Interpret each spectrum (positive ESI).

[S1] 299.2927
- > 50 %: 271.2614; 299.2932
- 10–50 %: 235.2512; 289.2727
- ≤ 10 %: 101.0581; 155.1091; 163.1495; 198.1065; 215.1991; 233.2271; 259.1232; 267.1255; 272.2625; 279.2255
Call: Best ion formula, uncertain: C19H39O2+. Retention time: 9.0 min.
Assigned peaks: 215.1991 C13H27O2+; 233.2271 C17H29+; 271.2614 C17H35O2+; 299.2932 C19H39O2+ (precursor)
Possible structures for C19H38O2 [M+H]+ (probability): Ethyl heptadecanoate, CCCCCCCCCCCCCCCCC(=O)OCC, p=15%; FA 19:0, CCCCCCCCCCCCCCCCCCC(=O)O, p=5%; something else, p=80%

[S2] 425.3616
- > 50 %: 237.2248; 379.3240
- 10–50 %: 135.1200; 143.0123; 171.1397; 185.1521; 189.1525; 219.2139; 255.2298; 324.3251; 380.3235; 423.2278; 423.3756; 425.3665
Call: Best ion formula, uncertain: C26H49O4+. Some main peaks are unassigned, so the spectrum may be mixed. Retention time: 9.0 min.

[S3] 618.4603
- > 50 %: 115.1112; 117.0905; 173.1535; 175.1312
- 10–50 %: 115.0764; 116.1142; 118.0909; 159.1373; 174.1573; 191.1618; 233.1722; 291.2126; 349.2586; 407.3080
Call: Small ions: 115.0764 C6H11O2+. Retention time: 9.1 min.

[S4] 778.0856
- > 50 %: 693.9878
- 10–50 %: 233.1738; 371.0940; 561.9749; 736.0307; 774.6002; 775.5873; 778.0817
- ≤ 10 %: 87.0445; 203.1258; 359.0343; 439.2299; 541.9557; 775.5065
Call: Small ions: 87.0445 C4H7O2+. Retention time: 9.1 min.

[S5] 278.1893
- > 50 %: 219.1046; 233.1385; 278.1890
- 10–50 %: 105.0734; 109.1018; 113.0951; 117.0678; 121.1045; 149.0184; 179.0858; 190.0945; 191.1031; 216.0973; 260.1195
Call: Best ion formula, uncertain: C20H24N+. Some main peaks are unassigned, so the spectrum may be mixed. Retention time: 9.2 min.

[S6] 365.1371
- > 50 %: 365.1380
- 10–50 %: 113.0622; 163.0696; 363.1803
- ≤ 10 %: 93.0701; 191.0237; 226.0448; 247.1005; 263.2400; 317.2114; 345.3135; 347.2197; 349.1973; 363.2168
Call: Best ion formula, uncertain: C20H22NaO5+. This ion alone may not settle the call. Retention time: 9.2 min.

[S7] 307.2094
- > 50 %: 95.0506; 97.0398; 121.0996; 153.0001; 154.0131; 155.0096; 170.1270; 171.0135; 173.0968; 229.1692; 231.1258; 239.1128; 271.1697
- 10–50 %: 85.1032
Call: Small ions: 97.0398 C4H5N2O+. Retention time: 9.3 min.

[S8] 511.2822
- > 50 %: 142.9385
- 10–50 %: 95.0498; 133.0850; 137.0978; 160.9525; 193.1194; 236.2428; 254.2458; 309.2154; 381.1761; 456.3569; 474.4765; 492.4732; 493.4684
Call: Small ions: 95.0498 C6H7O+. Retention time: 9.4 min.

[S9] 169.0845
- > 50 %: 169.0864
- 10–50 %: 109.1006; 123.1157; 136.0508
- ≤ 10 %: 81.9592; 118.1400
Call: Ion C9H13O3+, likely [M+H]+ of C9H12O3; structure open. This scan alone may not settle the call. Retention time: 9.4 min.
Possible structures for C9H12O3 [M+H]+ (probability): 4,4-dimethyl-3-(2-oxopropylidene)oxolan-2-one, CC(=O)C=C1C(=O)OCC1(C)C, p=11%; 3a,6a-dimethyl-5,6-dihydro-4H-cyclopenta[c]furan-1,3-dione, CC12CCCC1(C)C(=O)OC2=O, p=4%; 3-acetyl-4-hydroxy-2-methylcyclohex-3-en-1-one, CC(=O)C1=C(O)CCC(=O)C1C, p=4%; 5-(3-hydroxyprop-1-en-2-yl)-2,2-dimethylfuran-3-one, C=C(CO)C1=CC(=O)C(C)(C)O1, p=4%; something else, p=77%

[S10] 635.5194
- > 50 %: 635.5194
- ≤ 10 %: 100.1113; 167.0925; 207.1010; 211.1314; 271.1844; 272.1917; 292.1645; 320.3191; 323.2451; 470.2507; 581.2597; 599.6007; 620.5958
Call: Best ion formula, uncertain: C37H72NaO6+. This ion alone may not settle the call. Retention time: 9.7 min.

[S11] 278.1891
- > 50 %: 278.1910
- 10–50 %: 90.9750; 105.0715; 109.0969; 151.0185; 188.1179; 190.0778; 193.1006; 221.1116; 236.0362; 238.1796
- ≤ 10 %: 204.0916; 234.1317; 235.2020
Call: Ion formula C20H24N+; adduct and structure open. This scan alone may not settle the call. Retention time: 9.8 min.

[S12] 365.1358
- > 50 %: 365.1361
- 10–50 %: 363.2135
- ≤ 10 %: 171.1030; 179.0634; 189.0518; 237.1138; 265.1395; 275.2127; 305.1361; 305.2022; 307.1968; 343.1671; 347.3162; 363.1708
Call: Best ion formula, uncertain: C20H22NaO5+. This ion alone may not settle the call. Retention time: 9.9 min.

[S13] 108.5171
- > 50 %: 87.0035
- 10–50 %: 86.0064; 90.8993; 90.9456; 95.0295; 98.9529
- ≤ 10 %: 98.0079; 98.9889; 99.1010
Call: Likely inorganic or metal-containing ion. This scan alone may not settle the call. Retention time: 10.0 min.

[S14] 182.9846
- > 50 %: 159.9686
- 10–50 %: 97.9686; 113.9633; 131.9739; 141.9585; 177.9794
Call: Likely inorganic or metal-containing ion. Retention time: 10.0 min.

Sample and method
Organism or sample type: Homo sapiens
MS platform: maXis
Preparation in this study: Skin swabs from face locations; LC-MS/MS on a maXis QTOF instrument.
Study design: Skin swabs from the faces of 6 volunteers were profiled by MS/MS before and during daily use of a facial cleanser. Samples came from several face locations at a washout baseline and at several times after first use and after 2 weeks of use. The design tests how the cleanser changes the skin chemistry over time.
This injection: time: end of washout, week 4; treatment: no cleanser (washout, water only); material: facial skin swab
Project: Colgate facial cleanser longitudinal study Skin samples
Tags: Facial cleanser, skin, temporal
MassIVE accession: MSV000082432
